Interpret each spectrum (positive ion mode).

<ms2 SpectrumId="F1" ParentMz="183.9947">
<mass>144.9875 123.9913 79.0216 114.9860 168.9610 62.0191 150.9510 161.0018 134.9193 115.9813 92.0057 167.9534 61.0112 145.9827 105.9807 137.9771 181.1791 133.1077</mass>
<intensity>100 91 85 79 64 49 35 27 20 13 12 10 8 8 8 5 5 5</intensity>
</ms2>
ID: Likely inorganic or metal-containing ion. RT = 59 s

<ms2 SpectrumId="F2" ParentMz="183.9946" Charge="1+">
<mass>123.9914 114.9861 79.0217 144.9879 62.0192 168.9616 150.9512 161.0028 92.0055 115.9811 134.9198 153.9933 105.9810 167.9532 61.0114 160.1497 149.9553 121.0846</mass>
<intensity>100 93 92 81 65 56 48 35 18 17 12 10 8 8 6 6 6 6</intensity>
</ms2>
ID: Likely inorganic or metal-containing ion. RT = 61 s

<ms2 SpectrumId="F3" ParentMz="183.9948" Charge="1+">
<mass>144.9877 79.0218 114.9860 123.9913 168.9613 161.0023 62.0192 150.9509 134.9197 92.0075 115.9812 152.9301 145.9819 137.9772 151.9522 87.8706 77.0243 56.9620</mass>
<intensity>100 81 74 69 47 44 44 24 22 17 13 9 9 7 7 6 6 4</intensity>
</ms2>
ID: Likely inorganic or metal-containing ion. RT = 64 s

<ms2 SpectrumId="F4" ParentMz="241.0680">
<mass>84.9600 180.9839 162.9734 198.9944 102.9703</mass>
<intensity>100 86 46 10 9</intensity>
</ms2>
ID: Likely inorganic or metal-containing ion. RT = 100 s

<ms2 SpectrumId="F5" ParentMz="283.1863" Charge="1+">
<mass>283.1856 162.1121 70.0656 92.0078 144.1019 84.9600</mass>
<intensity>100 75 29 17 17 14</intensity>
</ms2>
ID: [M+H]+ of C11H26N2O6; best candidate, uncertain: Bis-tris propane, OCC(CO)(CO)NCCCNC(CO)(CO)CO. RT = 111 s.
Ranked candidates for C11H26N2O6 [M+H]+: Bis-tris propane, OCC(CO)(CO)NCCCNC(CO)(CO)CO 0.59; something else 0.41
Fragment ions: 283.1856: precursor; 162.1121: C7H16NO3+ (C4H11NO3 lost); 144.1019: C7H14NO2+ (C4H13NO4 lost); 70.0656: C4H8N+

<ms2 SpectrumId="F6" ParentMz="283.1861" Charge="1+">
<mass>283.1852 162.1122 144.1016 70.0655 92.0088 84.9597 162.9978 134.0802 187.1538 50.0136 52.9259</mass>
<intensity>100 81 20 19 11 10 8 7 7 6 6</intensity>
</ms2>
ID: Tentatively Bis-tris propane, OCC(CO)(CO)NCCCNC(CO)(CO)CO or a related isomer (C11H26N2O6, [M+H]+). A better scan would help confirm this. RT = 114 s.
Ranked candidates for C11H26N2O6 [M+H]+: Bis-tris propane, OCC(CO)(CO)NCCCNC(CO)(CO)CO 0.24; OCC(CO)N(CO)CCCN(CO)C(CO)CO 0.07; something else 0.69
Fragment ions: 283.1852: precursor; 162.1122: C7H16NO3+ (C4H11NO3 lost); 144.1016: C7H14NO2+ (C4H13NO4 lost); 134.0802: C5H12NO3+ (C6H15NO3 lost); 70.0655: C4H8N+

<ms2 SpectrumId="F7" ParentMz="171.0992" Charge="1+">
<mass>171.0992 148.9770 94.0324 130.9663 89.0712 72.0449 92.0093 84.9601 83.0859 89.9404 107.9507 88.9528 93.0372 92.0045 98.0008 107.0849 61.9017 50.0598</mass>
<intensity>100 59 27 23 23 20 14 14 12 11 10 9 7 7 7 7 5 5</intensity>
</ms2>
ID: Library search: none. No confident formula. Small ions: 107.0849 C8H11+. RT = 115 s

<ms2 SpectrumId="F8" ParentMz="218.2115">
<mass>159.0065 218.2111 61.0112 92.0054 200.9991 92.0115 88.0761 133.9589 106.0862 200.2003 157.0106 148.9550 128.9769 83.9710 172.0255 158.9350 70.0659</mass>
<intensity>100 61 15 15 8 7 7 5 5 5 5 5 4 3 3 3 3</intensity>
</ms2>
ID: Ion formula C12H28NO2+; adduct and structure open. Much of the strong signal is not assigned to this ion. RT = 119 s

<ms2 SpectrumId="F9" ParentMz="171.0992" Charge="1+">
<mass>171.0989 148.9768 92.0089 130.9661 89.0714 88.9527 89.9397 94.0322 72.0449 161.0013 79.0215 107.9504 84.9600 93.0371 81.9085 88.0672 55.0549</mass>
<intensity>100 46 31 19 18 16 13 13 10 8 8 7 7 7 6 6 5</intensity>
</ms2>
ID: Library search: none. No confident formula. RT = 120 s

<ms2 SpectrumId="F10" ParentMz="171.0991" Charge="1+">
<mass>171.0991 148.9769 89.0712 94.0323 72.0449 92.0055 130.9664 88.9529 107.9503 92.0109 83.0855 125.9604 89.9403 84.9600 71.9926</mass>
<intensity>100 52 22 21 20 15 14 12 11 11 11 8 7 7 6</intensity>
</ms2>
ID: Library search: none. No confident formula. RT = 122 s

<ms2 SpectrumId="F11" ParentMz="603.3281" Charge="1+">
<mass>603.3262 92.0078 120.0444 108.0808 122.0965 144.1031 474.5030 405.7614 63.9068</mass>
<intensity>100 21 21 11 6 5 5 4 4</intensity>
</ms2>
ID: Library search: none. No confident formula. Small ions: 122.0965 C8H12N+, 108.0808 C7H10N+. RT = 124 s

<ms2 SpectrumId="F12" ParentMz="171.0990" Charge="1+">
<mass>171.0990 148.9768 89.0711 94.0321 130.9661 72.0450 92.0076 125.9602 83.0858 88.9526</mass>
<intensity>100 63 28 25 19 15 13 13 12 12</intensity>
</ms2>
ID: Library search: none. No confident formula. RT = 125 s

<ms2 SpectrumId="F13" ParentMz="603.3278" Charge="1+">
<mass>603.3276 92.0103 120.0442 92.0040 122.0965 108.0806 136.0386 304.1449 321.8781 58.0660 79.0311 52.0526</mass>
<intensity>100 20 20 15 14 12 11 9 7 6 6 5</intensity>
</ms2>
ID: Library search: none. No confident formula. Small ions: 122.0965 C8H12N+, 108.0806 C7H10N+. RT = 126 s

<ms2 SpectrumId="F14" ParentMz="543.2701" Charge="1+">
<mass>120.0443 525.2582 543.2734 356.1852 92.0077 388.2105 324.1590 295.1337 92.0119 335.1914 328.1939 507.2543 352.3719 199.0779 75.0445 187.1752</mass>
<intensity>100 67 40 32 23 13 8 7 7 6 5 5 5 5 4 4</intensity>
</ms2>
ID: Best ion formula, uncertain: C29H39N2O8+. RT = 129 s.
Fragment ions: 543.2734: precursor; 525.2582: C29H37N2O7+ (H2O lost); 388.2105: C22H30NO5+ (C7H9NO3 lost); 356.1852: C21H26NO4+ (C8H13NO4 lost); 324.1590: C20H22NO3+; 295.1337: C19H19O3+; 120.0443: C7H6NO+; 75.0445: C3H7O2+

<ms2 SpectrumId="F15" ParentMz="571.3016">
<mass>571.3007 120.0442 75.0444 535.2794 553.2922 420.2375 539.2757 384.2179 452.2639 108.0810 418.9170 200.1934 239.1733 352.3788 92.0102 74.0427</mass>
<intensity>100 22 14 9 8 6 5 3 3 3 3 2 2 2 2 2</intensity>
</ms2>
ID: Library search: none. Tentative formulas, best first: C31H43N2O8+ (score 0.73, explains 77%); C26H48N2NaO8S+ (score 0.24, explains 82%). If right, neutral C31H42N2O8, [M+H]+. Assuming C31H43N2O8+: main product ions: 553.2922 C31H41N2O7+, 539.2757 C30H39N2O7+, 535.2794 C31H39N2O6+, 452.2639 C24H38NO7+, 420.2375 C23H34NO6+, 384.2179 C23H30NO4+, 120.0442 C7H6NO+, 108.0810 C7H10N+, 75.0444 C3H7O2+. Neutral losses: H2O to 553.2922, CH4O to 539.2757, 2 H2O to 535.2794. RT = 130 s

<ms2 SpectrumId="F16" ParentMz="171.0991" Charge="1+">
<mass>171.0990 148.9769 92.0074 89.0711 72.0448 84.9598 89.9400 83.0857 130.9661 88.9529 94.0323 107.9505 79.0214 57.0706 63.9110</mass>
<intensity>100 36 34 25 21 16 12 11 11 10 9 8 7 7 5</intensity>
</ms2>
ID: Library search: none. No confident formula. Small ions: 57.0706 C4H9+. RT = 132 s

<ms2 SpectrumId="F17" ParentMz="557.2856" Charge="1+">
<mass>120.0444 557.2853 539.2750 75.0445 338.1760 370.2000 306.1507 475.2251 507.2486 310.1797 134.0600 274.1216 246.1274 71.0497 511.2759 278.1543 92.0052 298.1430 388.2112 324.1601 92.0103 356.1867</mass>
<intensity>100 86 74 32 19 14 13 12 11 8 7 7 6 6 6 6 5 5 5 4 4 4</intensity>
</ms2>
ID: Tentatively COC1CC2(O)C3C(OC)C1CC3C13C(OC)CCC4(COC(=O)c5ccccc5N)C=NC1C2(O)C(OC)C43 or a related isomer (C30H40N2O8, [M+H]+). RT = 135 s.
Ranked candidates for C30H40N2O8 [M+H]+: COC1CC2(O)C3C(OC)C1CC3C13C(OC)CCC4(COC(=O)c5ccccc5N)C=NC1C2(O)C(OC)C43 0.16; something else 0.84
Fragment ions: 557.2853: precursor; 539.2750: C30H39N2O7+ (H2O lost); 507.2486: C29H35N2O6+ (CH6O2 lost); 388.2112: C22H30NO5+ (C8H11NO3 lost); 370.2000: C22H28NO4+ (C8H13NO4 lost); 356.1867: C21H26NO4+; 338.1760: C21H24NO3+; 324.1601: C20H22NO3+; 310.1797: C20H24NO2+; 298.1430: C18H20NO3+; 278.1543: C19H20NO+; 274.1216: C19H16NO+; 246.1274: C18H16N+; 134.0600: C8H8NO+; 120.0444: C7H6NO+; 75.0445: C3H7O2+; 71.0497: C4H7O+

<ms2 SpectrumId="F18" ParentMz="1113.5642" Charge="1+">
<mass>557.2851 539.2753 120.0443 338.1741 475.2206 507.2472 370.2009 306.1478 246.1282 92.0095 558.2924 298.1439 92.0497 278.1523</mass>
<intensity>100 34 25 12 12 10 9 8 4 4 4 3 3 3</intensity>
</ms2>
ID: Ion formula C60H81N4O16+; adduct and structure open. This ion alone may not settle the call. Much of the strong signal is not assigned to this ion. RT = 136 s

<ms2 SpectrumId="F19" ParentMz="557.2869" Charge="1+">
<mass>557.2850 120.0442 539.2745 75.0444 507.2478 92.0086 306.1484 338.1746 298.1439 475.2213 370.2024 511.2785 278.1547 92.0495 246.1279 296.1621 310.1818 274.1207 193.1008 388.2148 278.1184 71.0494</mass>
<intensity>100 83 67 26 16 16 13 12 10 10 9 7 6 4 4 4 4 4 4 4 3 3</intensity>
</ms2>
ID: Tentatively COC1CC2(O)C3C(OC)C1CC3C13C(OC)CCC4(COC(=O)c5ccccc5N)C=NC1C2(O)C(OC)C43 or a related isomer (C30H40N2O8, [M+H]+). RT = 137 s.
Ranked candidates for C30H40N2O8 [M+H]+: COC1CC2(O)C3C(OC)C1CC3C13C(OC)CCC4(COC(=O)c5ccccc5N)C=NC1C2(O)C(OC)C43 0.16; something else 0.84
Fragment ions: 557.2850: precursor; 539.2745: C30H39N2O7+ (H2O lost); 511.2785: C29H39N2O6+ (CH2O2 lost); 507.2478: C29H35N2O6+ (CH6O2 lost); 475.2213: C28H31N2O5+ (C2H10O3 lost); 370.2024: C22H28NO4+ (C8H13NO4 lost); 338.1746: C21H24NO3+; 306.1484: C20H20NO2+; 298.1439: C18H20NO3+; 278.1547: C19H20NO+; 278.1184: C18H16NO2+; 246.1279: C18H16N+; 193.1008: C15H13+; 120.0442: C7H6NO+; 92.0495: C6H6N+; 75.0444: C3H7O2+; 71.0494: C4H7O+

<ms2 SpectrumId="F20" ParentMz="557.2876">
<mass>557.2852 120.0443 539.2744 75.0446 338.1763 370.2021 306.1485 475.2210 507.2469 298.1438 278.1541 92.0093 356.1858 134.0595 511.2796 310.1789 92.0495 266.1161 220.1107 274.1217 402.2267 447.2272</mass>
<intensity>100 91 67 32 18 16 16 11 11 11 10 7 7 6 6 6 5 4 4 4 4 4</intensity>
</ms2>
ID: Tentatively COC1CC2(O)C3C(OC)C1CC3C13C(OC)CCC4(COC(=O)c5ccccc5N)C=NC1C2(O)C(OC)C43 or a related isomer (C30H40N2O8, [M+H]+). RT = 140 s.
Ranked candidates for C30H40N2O8 [M+H]+: COC1CC2(O)C3C(OC)C1CC3C13C(OC)CCC4(COC(=O)c5ccccc5N)C=NC1C2(O)C(OC)C43 0.16; something else 0.84
Fragment ions: 557.2852: precursor; 539.2744: C30H39N2O7+ (H2O lost); 511.2796: C29H39N2O6+ (CH2O2 lost); 507.2469: C29H35N2O6+ (CH6O2 lost); 475.2210: C28H31N2O5+ (C2H10O3 lost); 447.2272: C27H31N2O4+ (C3H10O4 lost); 402.2267: C23H32NO5+ (C7H9NO3 lost); 370.2021: C22H28NO4+ (C8H13NO4 lost); 356.1858: C21H26NO4+; 338.1763: C21H24NO3+; 310.1789: C20H24NO2+; 306.1485: C20H20NO2+; 298.1438: C18H20NO3+; 278.1541: C19H20NO+; 274.1217: C19H16NO+; 266.1161: C17H16NO2+; 134.0595: C8H8NO+; 120.0443: C7H6NO+; 92.0495: C6H6N+; 75.0446: C3H7O2+

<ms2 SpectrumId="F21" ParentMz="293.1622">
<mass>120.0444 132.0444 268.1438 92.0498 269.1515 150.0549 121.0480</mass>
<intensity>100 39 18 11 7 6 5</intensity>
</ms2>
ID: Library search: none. Tentative formulas, best first: C14H21N4O3+ (score 0.10, explains 81%). Small ions: 92.0498 C6H6N+. RT = 143 s

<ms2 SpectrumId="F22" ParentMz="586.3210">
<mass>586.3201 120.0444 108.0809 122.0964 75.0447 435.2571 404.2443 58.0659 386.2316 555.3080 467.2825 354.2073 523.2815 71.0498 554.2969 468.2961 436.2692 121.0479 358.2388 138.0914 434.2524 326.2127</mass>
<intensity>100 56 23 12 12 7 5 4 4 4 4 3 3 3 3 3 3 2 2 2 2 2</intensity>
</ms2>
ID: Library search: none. Tentative formulas, best first: C29H48NO11+ (score 0.77, explains 85%). Assuming C29H48NO11+: main product ions: 554.2969 C28H44NO10+, 468.2961 C25H42NO7+, 467.2825 C22H43O10+, 436.2692 C24H38NO6+, 435.2571 C21H39O9+, 404.2443 C23H34NO5+, 358.2388 C22H32NO3+, 138.0914 C8H12NO+, 122.0964 C8H12N+, 120.0444 C7H6NO+, 108.0809 C7H10N+, 75.0447 C3H7O2+, 71.0498 C4H7O+, 58.0659 C3H8N+. RT = 145 s

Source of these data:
MS platform: LTQ Orbitrap
Sample metadata: run type: standard; material: pure plant-isolated natural compound; method: positive mode, LTQ Orbitrap
Study: MSMS-Chooser-[PF017811-01]
